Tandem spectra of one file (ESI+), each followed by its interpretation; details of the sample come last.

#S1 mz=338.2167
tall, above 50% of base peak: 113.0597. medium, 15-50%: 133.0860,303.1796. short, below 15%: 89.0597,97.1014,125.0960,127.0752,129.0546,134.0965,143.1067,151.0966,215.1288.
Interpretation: Likely formula C15H28O7 ([M+NH4]+, ion C15H32NO7+). RT 167 s.
Peak formulas, by exact mass: m/z 89.0597 C4H9O2+; m/z 97.1014 C7H13+; m/z 113.0597 C6H9O2+; m/z 125.0960 C8H13O+; m/z 127.0752 C7H11O2+; m/z 129.0546 C6H9O3+; m/z 133.0860 C6H13O3+; m/z 143.1067 C8H15O2+; m/z 151.0966 C6H15O4+; m/z 303.1796 C15H27O6+ (loss of H2O + NH3)

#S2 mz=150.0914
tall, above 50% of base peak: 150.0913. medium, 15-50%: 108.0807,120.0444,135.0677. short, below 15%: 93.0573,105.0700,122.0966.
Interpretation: Likely 1-[4-(methylamino)phenyl]ethanone, CNc1ccc(C(C)=O)cc1 (C9H11NO, [M+H]+). RT 158 s.
Ranked candidates for C9H11NO [M+H]+: 1-[4-(methylamino)phenyl]ethanone, CNc1ccc(C(C)=O)cc1: 76%; (3-acetylphenyl)-methanidylazanium, [CH2-][NH2+]c1cccc(C(C)=O)c1: 4%; none of these: 20%
Peak formulas, by exact mass: m/z 105.0700 C8H9+ (loss of CH3NO); m/z 108.0807 C7H10N+ (loss of C2H2O); m/z 120.0444 C7H6NO+ (loss of C2H6); m/z 122.0966 C8H12N+ (loss of CO); m/z 135.0677 C8H9NO+•; m/z 150.0913 precursor

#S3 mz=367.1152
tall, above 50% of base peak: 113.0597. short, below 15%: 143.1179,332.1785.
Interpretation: By mass alone: 143.1179 C7H15N2O+, 113.0597 C6H9O2+. No formula scored well. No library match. RT 159 s.

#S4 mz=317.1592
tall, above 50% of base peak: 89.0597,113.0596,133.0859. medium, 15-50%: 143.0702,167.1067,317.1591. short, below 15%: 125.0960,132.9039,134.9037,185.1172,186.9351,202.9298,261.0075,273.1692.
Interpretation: Best ion formula, uncertain: C15H25O7+. RT 184 s.
Peak formulas, by exact mass: m/z 89.0597 C4H9O2+; m/z 113.0596 C6H9O2+; m/z 125.0960 C8H13O+; m/z 133.0859 C6H13O3+; m/z 143.0702 C7H11O3+; m/z 167.1067 C10H15O2+; m/z 185.1172 C10H17O3+; m/z 273.1692 C14H25O5+ (loss of CO2); m/z 317.1591 precursor

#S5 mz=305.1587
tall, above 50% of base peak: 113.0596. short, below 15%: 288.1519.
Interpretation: Best ion formula, uncertain: C14H25O7+. RT 182 s.
Peak formulas, by exact mass: m/z 113.0596 C6H9O2+

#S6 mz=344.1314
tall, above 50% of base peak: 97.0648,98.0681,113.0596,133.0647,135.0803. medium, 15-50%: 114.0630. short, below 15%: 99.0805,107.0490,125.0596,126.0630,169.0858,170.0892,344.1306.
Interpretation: By mass alone: 135.0803 C9H11O+, 125.0596 C7H9O2+, 113.0596 C6H9O2+, 107.0490 C7H7O+, 99.0805 C6H11O+, 97.0648 C6H9O+. Formula candidates: C19H22NO3S+, score 0.14; C13H23NNaO8+, score 0.10. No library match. RT 186 s.

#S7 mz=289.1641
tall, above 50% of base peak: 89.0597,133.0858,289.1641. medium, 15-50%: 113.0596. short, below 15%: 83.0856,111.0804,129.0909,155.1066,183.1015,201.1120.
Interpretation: Best ion formula, uncertain: C14H25O6+. This scan alone may not settle the call. RT 158 s.
Ranked candidates for C14H24O6 [M+H]+: O=C(OCC1CCC(O)C(O)C1)C1CCC(O)C(O)C1: 9%; CCC(C)(C)C(O)OC(C)(C)C(=O)OC1CCOC1=O: 3%; none of these: 88%
Peak formulas, by exact mass: m/z 83.0856 C6H11+; m/z 89.0597 C4H9O2+; m/z 111.0804 C7H11O+; m/z 113.0596 C6H9O2+; m/z 129.0909 C7H13O2+; m/z 133.0858 C6H13O3+; m/z 155.1066 C9H15O2+; m/z 183.1015 C10H15O3+; m/z 201.1120 C10H17O4+ (loss of C4H8O2); m/z 289.1641 precursor

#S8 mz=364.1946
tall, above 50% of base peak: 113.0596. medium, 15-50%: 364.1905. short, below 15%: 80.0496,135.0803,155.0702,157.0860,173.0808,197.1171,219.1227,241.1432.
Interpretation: Likely formula C16H26O8 ([M+NH4]+, ion C16H30NO8+). Class: Carboxylic acids and derivatives. RT 180 s.
Peak formulas, by exact mass: m/z 113.0596 C6H9O2+; m/z 135.0803 C9H11O+; m/z 155.0702 C8H11O3+; m/z 157.0860 C8H13O3+; m/z 173.0808 C8H13O4+; m/z 197.1171 C11H17O3+; m/z 219.1227 C10H19O5+; m/z 241.1432 C13H21O4+

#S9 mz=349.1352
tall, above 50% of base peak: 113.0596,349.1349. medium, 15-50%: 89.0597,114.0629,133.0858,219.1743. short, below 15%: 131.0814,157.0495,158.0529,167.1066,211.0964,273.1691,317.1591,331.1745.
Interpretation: By mass alone: 133.0858 C6H13O3+, 131.0814 C5H11N2O2+, 113.0596 C6H9O2+, 89.0597 C4H9O2+. No formula scored well. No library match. RT 184 s.

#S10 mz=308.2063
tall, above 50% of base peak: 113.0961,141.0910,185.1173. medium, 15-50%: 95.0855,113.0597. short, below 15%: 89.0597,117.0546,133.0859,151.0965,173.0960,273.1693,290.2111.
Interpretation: Best ion formula, uncertain: C14H30NO6+. RT 157 s.
Peak formulas, by exact mass: m/z 89.0597 C4H9O2+; m/z 95.0855 C7H11+; m/z 113.0597 C6H9O2+; m/z 113.0961 C7H13O+; m/z 117.0546 C5H9O3+; m/z 133.0859 C6H13O3+; m/z 141.0910 C8H13O2+; m/z 151.0965 C6H15O4+; m/z 273.1693 C14H25O5+ (loss of H2O + NH3)

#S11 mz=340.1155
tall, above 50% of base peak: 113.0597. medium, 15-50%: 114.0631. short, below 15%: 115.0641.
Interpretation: Tentatively C=C(C)C(=O)OCCOP(=O)(O)OCCOC(=O)C(=C)C (C12H19O8P, [M+NH4]+). RT 151 s.
Ranked candidates for C12H19O8P [M+NH4]+: C=C(C)C(=O)OCCOP(=O)(O)OCCOC(=O)C(=C)C: 69%; none of these: 31%
Peak formulas, by exact mass: m/z 113.0597 C6H9O2+

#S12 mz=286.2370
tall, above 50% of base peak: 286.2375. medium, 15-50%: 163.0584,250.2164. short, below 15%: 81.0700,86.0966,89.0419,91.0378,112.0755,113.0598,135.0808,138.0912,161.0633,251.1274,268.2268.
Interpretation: Best ion formula, uncertain: C16H32NO3+. RT 166 s.
Peak formulas, by exact mass: m/z 81.0700 C6H9+; m/z 86.0966 C5H12N+; m/z 112.0755 C6H10NO+; m/z 113.0598 C6H9O2+; m/z 135.0808 C9H11O+; m/z 138.0912 C8H12NO+; m/z 250.2164 C16H28NO+ (loss of 2 H2O); m/z 268.2268 C16H30NO2+ (loss of H2O); m/z 286.2375 precursor

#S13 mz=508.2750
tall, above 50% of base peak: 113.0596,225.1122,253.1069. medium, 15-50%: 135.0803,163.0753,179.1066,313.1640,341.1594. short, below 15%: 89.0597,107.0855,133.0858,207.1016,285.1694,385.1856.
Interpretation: By mass alone: 135.0803 C9H11O+, 133.0858 C6H13O3+, 113.0596 C6H9O2+, 107.0855 C8H11+, 89.0597 C4H9O2+. No formula scored well. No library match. RT 191 s.

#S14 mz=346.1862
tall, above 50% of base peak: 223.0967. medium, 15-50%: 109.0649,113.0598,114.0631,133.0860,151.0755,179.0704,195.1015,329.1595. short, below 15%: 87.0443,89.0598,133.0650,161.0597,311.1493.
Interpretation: Likely formula C16H24O7 ([M+NH4]+, ion C16H28NO7+). RT 168 s.
Peak formulas, by exact mass: m/z 87.0443 C4H7O2+; m/z 89.0598 C4H9O2+; m/z 109.0649 C7H9O+; m/z 113.0598 C6H9O2+; m/z 133.0650 C9H9O+; m/z 133.0860 C6H13O3+; m/z 151.0755 C9H11O2+; m/z 161.0597 C10H9O2+; m/z 179.0704 C10H11O3+; m/z 195.1015 C11H15O3+; m/z 311.1493 C16H23O6+ (loss of H2O + NH3); m/z 329.1595 C16H25O7+ (loss of NH3)

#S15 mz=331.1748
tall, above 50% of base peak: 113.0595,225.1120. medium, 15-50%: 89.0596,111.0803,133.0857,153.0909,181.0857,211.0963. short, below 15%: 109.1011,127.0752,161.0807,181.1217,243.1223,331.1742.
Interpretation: Best ion formula, uncertain: C16H27O7+. RT 169 s.
Peak formulas, by exact mass: m/z 89.0596 C4H9O2+; m/z 109.1011 C8H13+; m/z 111.0803 C7H11O+; m/z 113.0595 C6H9O2+; m/z 127.0752 C7H11O2+; m/z 133.0857 C6H13O3+; m/z 153.0909 C9H13O2+; m/z 161.0807 C7H13O4+; m/z 181.0857 C10H13O3+; m/z 181.1217 C11H17O2+; m/z 211.0963 C11H15O4+; m/z 225.1120 C12H17O4+; m/z 243.1223 C12H19O5+ (loss of C4H8O2); m/z 331.1742 precursor

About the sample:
Organism or sample type: Homo sapiens
Acquired on: Q Exactive
Preparation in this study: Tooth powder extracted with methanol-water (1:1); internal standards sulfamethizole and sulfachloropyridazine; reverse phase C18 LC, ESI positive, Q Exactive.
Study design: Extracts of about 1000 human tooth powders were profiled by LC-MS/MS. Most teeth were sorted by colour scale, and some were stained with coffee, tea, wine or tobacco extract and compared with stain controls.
Clinical group: no disease reported
Method: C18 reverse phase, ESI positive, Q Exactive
Extract: methanol-water (1:1)
Material: tooth powder
Study: phase2 1000 teeth
